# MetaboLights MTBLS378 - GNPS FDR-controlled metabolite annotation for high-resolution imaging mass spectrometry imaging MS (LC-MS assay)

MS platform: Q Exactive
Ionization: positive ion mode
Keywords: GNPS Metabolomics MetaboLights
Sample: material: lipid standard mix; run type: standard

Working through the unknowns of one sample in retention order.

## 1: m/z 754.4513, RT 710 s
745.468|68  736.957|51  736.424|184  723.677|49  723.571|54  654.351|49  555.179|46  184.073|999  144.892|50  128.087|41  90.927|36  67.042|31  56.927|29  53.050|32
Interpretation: Candidate ion formulas, none certain: C50H60NO5+ (score 0.08, explains 35%).

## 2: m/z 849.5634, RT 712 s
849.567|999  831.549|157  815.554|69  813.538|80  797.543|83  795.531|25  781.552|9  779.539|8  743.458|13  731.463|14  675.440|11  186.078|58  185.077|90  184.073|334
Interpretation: Mass differences fit H2O to 831.549, 2 H2O to 813.538.

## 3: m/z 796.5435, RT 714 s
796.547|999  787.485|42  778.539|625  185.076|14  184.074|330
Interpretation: Tentative composition C44H77NO9P+. The selected precursor is its M+2 isotope peak.

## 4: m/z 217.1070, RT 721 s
217.107|999 [C10H17O5+ precursor]  199.096|93 [C10H15O4+ loss of H2O]  173.081|722 [C8H13O4+ loss of C2H4O]  155.070|430 [C8H11O3+ loss of C2H6O2]  129.055|96 [C6H9O3+ loss of C4H8O2]  111.044|236 [C6H7O2+]  101.060|30 [C5H9O2+]  89.060|89 [C4H9O2+]
Interpretation: Tentatively Lactone G (AA-DEG), O=C1CCCCC(=O)OCCOCCO1 (C10H16O5, [M+H]+). Confidence 0.62.
Ranked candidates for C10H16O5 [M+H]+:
  Lactone G (AA-DEG), O=C1CCCCC(=O)OCCOCCO1 0.62
  something else 0.38

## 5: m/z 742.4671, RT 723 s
724.436|66  505.351|52  470.913|41  392.194|47  353.794|41  351.254|49 [C21H35O4+]  277.217|62 [C18H29O2+]  229.143|51 [C12H21O4+]  184.073|999  63.996|35
Interpretation: C39H69NO10P+; most likely C39H68NO10P as [M+H]+. No structure assigned. Class: Glycerophospholipids. Confidence 0.72.

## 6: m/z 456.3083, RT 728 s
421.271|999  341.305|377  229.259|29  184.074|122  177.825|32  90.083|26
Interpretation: Candidate ion formulas, none certain: C23H42N3O6+ (score 0.23, explains 79%).

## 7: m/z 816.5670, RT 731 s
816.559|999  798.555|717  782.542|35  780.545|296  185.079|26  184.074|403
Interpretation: Mass differences fit H2O to 798.555, 2 H2O to 780.545.

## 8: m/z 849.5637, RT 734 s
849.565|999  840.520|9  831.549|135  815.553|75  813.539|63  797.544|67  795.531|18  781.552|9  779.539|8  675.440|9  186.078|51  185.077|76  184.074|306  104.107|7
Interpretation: Mass differences fit H2O to 831.549, 2 H2O to 813.539.

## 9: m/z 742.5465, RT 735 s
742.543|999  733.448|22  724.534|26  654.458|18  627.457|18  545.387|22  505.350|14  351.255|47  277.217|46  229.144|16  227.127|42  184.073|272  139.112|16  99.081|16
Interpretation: By mass alone: 139.112 C9H15O+, 99.081 C6H11O+.

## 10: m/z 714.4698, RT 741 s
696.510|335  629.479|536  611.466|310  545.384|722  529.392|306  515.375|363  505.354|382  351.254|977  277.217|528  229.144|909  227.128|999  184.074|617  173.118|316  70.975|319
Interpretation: By mass alone: 173.118 C9H17O3+.

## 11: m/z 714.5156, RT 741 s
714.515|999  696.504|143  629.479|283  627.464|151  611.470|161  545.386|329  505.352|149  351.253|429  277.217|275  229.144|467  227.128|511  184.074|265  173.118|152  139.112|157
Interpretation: Mass differences fit H2O to 696.504. By mass alone: 173.118 C9H17O3+, 139.112 C9H15O+.

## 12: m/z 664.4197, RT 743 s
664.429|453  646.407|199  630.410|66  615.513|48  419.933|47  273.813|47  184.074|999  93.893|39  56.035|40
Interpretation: Candidate ion formulas, none certain: C35H58N3O9+ (score 0.09, explains 62%). Mass differences fit H2O to 646.407.

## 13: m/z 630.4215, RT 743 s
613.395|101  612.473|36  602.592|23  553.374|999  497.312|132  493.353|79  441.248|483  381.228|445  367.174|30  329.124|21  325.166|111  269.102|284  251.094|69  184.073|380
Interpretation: Candidate ion formulas, none certain: C33H60NO10+ (score 0.16, explains 87%).

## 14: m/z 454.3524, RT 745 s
454.352|277 [C26H48NO5+ precursor]  437.326|999 [C26H45O5+ loss of NH3]  419.256|46  331.263|81  259.242|684 [C19H31+]  133.088|209
Interpretation: Tentative composition C26H48NO5+. Confidence 0.82.

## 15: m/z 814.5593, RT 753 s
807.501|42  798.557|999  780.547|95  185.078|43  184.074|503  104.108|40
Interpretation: Tentative composition C44H81NO10P+. A better scan would help confirm this.

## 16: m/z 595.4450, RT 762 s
589.381|45  550.388|999 [C28H57NO7P+ loss of C2H7N]  535.414|50 [C29H60O6P+ loss of CH4N2O]  532.375|850 [C28H55NO6P+ loss of C2H9NO]  423.287|67 [C21H44O6P+]  408.384|833 [C26H50NO2+]  399.101|47  342.387|49  196.814|37  184.073|313  71.985|59  71.981|197
Interpretation: Tentative composition C30H64N2O7P+. A better scan would help confirm this. Confidence 0.75.

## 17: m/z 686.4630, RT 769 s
686.465|999 [C40H64NO8+ precursor]  681.928|6  591.619|6  557.312|190 [C32H45O8+]  501.248|173 [C28H37O8+]  445.185|88 [C24H29O8+]  384.227|6  212.261|5  184.073|46  139.012|5
Interpretation: Tentative composition C40H64NO8+. A better scan would help confirm this. Confidence 0.68.
Ranked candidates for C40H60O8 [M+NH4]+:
  CC(C)(C)c1cc(CCC(=O)OCC2(COC(=O)CCc3cc(C(C)(C)C)c(O)c(C(C)(C)C)c3)COCOC2)cc(C(C)(C)C)c1O (in silico) 0.11
  something else 0.89

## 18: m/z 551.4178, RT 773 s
551.419|35 [C28H60N2O6P+ precursor]  506.361|905 [C26H53NO6P+ loss of C2H7N]  488.350|999 [C26H51NO5P+ loss of C2H9NO]  408.384|330 [C26H50NO2+]  390.372|22
Interpretation: Tentative composition C28H60N2O6P+. A better scan would help confirm this. Confidence 0.58.

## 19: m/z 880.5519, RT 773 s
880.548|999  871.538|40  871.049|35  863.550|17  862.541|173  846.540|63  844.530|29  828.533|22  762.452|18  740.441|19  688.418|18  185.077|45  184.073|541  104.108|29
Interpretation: Mass differences fit H2O to 862.541. By mass alone: 104.108 C5H14NO+.

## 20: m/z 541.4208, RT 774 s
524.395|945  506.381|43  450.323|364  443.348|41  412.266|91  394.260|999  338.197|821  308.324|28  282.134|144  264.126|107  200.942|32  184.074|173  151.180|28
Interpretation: Not annotated.

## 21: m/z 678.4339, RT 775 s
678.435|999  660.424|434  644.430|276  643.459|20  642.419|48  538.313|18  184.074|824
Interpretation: Candidate ion formulas, none certain: C36H60N3O9+ (score 0.15, explains 87%).

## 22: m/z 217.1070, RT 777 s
217.107|999 [C10H17O5+ precursor]  199.097|63 [C10H15O4+ loss of H2O]  173.081|940 [C8H13O4+ loss of C2H4O]  166.213|27  163.828|28  155.071|438 [C8H11O3+ loss of C2H6O2]  129.055|117 [C6H9O3+ loss of C4H8O2]  111.044|217 [C6H7O2+]  106.135|23  101.060|51 [C5H9O2+]  90.044|25  89.061|43 [C4H9O2+]  84.934|29  74.096|26
Interpretation: Tentative composition C10H17O5+. This spectrum alone may not be enough to confirm it. Confidence 0.57.
Ranked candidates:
  bis(2-hydroxyethyl) hexanedioate, O=C(CCCCC(=O)OCCO)OCCO as [M+H-H2O]+ 0.07
  Lactone G (AA-DEG), O=C1CCCCC(=O)OCCOCCO1 as [M+H]+ 0.07
  6-[2-(2-hydroxyethoxy)ethoxy]-6-oxohexanoic acid, O=C(O)CCCCC(=O)OCCOCCO as [M+H-H2O]+ 0.05
  something else 0.81

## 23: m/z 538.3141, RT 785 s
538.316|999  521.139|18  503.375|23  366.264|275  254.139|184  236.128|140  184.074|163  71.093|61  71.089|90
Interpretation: Candidate ion formulas, none certain: C23H50NNaO9P+ (score 0.48, explains 67%).

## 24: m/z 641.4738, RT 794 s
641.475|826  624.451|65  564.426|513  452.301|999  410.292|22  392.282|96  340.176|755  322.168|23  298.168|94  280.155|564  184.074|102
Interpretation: Candidate ion formulas, none certain: C35H65N2O8+ (score 0.25, explains 75%).

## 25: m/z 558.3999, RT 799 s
558.398|241 [C30H56NO8+ precursor]  541.373|186 [C30H53O8+ loss of NH3]  481.353|807 [C28H49O6+ loss of C2H7NO2]  467.296|25  460.357|108 [C29H48O4+•]  411.239|59  369.227|999 [C20H33O6+]  309.207|149 [C18H29O4+]  299.112|29  257.102|245 [C12H17O6+]  239.092|88 [C12H15O5+]  197.081|225 [C10H13O4+]  184.074|123
Interpretation: Tentative composition C30H56NO8+. A better scan would help confirm this. Confidence 0.68.

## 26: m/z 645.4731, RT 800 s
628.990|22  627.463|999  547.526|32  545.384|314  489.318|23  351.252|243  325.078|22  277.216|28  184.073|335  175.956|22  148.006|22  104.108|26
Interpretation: Candidate ion formulas, none certain: C37H66NaO7+ (score 0.78, explains 71%). Top candidate: [M+Na]+ of C37H66O7. Under C37H66NaO7+: fragments: 627.463 C37H64NaO6+, 545.384 C31H54NaO6+, 351.252 C19H36NaO4+.

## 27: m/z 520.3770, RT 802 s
502.367|999 [C27H53NO5P+ loss of H2O]  448.322|32  422.403|302  404.389|30  347.066|33  346.295|30  284.898|34  251.991|42  241.155|66  225.161|56 [C10H26O3P+]  196.157|239  184.074|395  69.046|220
Interpretation: Tentatively the lipid CerP 27:1;O2 (C27H54NO6P, [M+H]+). A better scan would help confirm this. Confidence 0.86.

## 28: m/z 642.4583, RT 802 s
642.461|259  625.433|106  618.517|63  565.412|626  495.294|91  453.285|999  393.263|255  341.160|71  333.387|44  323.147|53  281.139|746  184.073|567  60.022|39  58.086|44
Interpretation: Candidate ion formulas, none certain: C35H64NO9+ (score 0.39, explains 76%).

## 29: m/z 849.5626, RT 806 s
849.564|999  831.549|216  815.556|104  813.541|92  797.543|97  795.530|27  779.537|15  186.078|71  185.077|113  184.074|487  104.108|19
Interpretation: Mass differences fit H2O to 831.549, 2 H2O to 813.541.
